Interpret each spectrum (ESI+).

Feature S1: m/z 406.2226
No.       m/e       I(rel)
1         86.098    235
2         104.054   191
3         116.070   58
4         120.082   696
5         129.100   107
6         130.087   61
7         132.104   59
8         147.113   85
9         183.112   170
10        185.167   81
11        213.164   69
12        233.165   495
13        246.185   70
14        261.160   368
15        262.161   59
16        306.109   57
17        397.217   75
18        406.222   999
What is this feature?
By mass alone: 130.087 C6H12NO2+, 116.070 C5H10NO2+. It comes off at 170 s.

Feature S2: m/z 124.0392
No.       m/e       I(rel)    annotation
1         80.050    74        C5H6N+
2         105.042   40
3         124.040   999       C6H6NO2+ precursor
Identity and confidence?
[M+H]+ of C6H5NO2, probably nicotinic acid, O=C(O)c1cccnc1. This scan alone may not settle the call. (p = 0.72). It comes off at 175 s.
Candidates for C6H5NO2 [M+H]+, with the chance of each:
0.72 nicotinic acid, O=C(O)c1cccnc1
0.06 Isonicotinic acid, O=C(O)c1ccncc1
0.22 other

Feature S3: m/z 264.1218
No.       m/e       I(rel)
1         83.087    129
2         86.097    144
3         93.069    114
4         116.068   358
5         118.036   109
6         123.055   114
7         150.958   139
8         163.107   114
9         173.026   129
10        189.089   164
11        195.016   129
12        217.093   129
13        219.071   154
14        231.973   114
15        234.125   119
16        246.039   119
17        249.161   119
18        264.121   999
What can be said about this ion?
Ion formula probably C14H18NO4+. This scan alone may not settle the call. Much of the strong signal is not assigned to this ion. It comes off at 175 s.

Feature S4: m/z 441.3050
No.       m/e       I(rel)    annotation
1         86.097    53        C5H12N+
2         116.070   106       C5H10NO2+
3         120.082   30        C8H10N+
4         121.086   38        C5H13O3+
5         171.109   28
6         185.159   56
7         187.111   31        C13H15O+
8         195.147   64
9         213.161   68        C11H21N2O2+
10        215.144   67
11        229.155   189       C11H21N2O3+
12        230.109   49        C18H14+•
13        298.248   104       C16H32N3O2+
14        326.243   195       C17H32N3O3+
15        327.247   52
16        439.182   28
17        439.294   52
18        441.306   999       C22H41N4O5+ precursor
Best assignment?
Ion C22H41N4O5+, likely [M+H]+ of C22H40N4O5; structure open. (p = 0.89). It comes off at 176 s.

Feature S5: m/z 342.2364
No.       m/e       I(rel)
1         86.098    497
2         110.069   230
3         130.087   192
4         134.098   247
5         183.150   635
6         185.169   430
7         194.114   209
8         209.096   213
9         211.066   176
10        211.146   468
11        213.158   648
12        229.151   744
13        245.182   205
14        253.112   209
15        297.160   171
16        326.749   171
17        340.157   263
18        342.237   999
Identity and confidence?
Ion formula C17H32N3O4+; adduct and structure open. This scan alone may not settle the call. Much of the strong signal is not assigned to this ion. It comes off at 178 s.

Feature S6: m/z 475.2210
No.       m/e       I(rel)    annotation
1         86.097    238
2         120.081   137       C8H10N+
3         130.064   63
4         143.117   72
5         171.078   123       C10H9N3+•
6         185.165   72        C10H21N2O+
7         219.076   137       C11H11N2O3+
8         229.153   999       C11H21N2O3+
9         242.153   70        C16H20NO+
10        247.064   64
11        247.109   87        C10H19N2O3S+
12        278.140   66
13        309.100   66        C12H21O7S+
14        344.130   68
15        398.200   94
16        472.310   114
17        473.301   87
18        475.219   299       C20H35N4O7S+ precursor
Which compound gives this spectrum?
Ion C20H35N4O7S+, likely [M+H]+ of C20H34N4O7S; structure open. This scan alone may not settle the call. (p = 0.91). It comes off at 178 s.
Candidates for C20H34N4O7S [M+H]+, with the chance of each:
0.08 CCC(C)C(NC(=O)C1CCCN1C(=O)C(CCSC)NC(=O)C(N)CC(=O)O)C(=O)O (in silico)
0.03 CSCCC(NC(=O)C(N)CC(=O)O)C(=O)N1CCCC1C(=O)NC(CC(C)C)C(=O)O (in silico)
0.89 other

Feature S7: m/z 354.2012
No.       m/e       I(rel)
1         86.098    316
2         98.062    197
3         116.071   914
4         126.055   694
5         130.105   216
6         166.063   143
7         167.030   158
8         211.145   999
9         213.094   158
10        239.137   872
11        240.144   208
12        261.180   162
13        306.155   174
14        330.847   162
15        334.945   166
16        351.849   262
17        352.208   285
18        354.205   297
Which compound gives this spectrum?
Ion formula probably C17H28N3O5+. This scan alone may not settle the call. It comes off at 179 s.

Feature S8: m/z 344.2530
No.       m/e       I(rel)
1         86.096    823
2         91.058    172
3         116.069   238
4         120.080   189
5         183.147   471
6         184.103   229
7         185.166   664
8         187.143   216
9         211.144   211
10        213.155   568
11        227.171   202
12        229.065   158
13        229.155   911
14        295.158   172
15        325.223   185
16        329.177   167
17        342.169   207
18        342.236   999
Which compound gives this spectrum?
Ion formula C17H34N3O4+; adduct and structure open. This scan alone may not settle the call. It comes off at 179 s.

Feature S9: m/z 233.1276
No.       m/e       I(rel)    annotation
1         81.074    75
2         83.051    75
3         107.090   70
4         117.037   326
5         132.078   75
6         143.077   156
7         144.078   75
8         159.088   184
9         182.062   75
10        183.096   78
11        184.091   97
12        186.057   89
13        216.055   86
14        216.102   999       C13H14NO2+
15        217.104   117
16        229.028   78
17        230.095   122
18        233.130   429       C13H17N2O2+ precursor
What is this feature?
Ion C13H17N2O2+, likely [M+H]+ of C13H16N2O2; structure open. (p = 0.83). It comes off at 179 s.
Candidates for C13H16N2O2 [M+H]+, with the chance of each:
0.15 Tryptophan ethyl ester, CCOC(=O)C(N)Cc1c[nH]c2ccccc12
0.85 other

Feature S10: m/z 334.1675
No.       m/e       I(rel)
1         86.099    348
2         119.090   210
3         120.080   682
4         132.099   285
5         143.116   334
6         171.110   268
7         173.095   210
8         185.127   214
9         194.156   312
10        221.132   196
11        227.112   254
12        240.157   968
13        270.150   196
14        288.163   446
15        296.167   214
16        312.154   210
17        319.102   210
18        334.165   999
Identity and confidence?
Neutral losses: CH2O2 to 288.163. By mass alone: 120.080 C8H10N+. It comes off at 180 s.

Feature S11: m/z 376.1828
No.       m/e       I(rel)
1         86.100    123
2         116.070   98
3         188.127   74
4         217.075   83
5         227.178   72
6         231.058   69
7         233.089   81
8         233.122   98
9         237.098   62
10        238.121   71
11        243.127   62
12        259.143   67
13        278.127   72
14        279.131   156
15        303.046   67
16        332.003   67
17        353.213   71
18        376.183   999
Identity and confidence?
Ion formula probably C17H27N3NaO5+. This ion alone may not settle the call. It comes off at 180 s.

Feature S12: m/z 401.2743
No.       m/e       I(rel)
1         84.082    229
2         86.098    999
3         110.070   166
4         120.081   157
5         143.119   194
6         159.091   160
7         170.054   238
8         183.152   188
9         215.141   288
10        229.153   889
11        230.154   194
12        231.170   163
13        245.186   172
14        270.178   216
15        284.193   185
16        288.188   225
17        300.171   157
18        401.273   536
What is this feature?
Ion formula C19H37N4O5+; adduct and structure open. This scan alone may not settle the call. It comes off at 182 s.

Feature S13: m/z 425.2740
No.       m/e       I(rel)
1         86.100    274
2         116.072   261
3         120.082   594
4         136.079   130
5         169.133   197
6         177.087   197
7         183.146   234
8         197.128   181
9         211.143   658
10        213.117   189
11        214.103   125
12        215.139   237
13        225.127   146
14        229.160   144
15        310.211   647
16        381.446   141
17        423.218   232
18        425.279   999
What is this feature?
No annotation. It comes off at 182 s.

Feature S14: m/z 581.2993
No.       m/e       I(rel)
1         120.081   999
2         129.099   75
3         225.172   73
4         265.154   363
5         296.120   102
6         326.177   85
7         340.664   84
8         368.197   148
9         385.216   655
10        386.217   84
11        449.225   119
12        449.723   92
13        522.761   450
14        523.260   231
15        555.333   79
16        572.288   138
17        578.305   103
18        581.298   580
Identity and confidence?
By mass alone: 120.081 C8H10N+. It comes off at 183 s.

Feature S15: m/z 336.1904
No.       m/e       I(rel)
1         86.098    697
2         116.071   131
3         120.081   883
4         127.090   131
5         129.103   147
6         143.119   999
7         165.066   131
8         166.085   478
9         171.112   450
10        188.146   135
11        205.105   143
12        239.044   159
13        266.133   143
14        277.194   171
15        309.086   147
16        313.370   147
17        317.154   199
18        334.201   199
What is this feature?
Ion formula C17H26N3O4+; adduct and structure open. This scan alone may not settle the call. It comes off at 186 s.

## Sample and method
Organism or sample type: Mus musculus
Mass spectrometer: maXis
Preparation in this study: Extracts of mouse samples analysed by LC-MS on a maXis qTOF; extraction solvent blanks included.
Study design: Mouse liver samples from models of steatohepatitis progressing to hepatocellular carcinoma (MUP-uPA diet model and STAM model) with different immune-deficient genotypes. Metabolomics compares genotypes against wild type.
Genotype: Iga knockout
Model: STAM
Project: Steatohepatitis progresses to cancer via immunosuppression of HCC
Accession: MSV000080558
